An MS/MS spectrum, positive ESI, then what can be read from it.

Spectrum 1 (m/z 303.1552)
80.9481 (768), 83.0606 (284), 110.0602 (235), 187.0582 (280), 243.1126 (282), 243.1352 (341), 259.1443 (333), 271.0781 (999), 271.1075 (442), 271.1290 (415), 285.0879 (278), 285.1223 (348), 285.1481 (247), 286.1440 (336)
Best ion formula, uncertain: C13H23N2O6+. This ion alone may not settle the call. Elutes at 40 s.

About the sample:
Source given for the study: Ocean Environmental Samples
Instrument: Q Exactive
Study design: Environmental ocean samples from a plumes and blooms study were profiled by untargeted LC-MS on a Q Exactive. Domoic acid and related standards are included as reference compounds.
Method: Q Exactive LC-MS
Dataset: 220420 PlumesBlooms EnvMetabOrbi
